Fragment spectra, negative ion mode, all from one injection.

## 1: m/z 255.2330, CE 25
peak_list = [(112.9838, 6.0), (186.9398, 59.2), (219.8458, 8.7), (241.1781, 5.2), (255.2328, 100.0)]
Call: Ion formula probably C16H31O2-. The spectrum may be mixed. RT 240 s.

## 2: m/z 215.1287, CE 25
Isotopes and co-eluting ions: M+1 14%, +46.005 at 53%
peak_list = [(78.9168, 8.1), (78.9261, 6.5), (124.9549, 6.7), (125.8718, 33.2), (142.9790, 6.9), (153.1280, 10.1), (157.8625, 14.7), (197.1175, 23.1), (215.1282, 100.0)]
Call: Ion C11H19O4-, likely [M-H]- of C11H20O4; structure open. RT 240 s.

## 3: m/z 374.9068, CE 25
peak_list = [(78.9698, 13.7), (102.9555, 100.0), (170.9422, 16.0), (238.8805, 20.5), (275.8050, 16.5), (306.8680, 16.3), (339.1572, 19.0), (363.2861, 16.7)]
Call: Reads as inorganic or metal-containing ion. A better scan would help confirm this. Confidence 0.78. The spectrum may be mixed. RT 240 s.

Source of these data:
Species: Homo sapiens
MS platform: Thermo Q Exactive Orbitrap
Genotype: STBD1 knockdown (shSTBD1)
Method: negative ion mode
Medium: DMEM with 10% fetal bovine serum
Material: renal cancer cells
Strain: RCC4
Extract: methanol-chloroform lipid extraction
Project: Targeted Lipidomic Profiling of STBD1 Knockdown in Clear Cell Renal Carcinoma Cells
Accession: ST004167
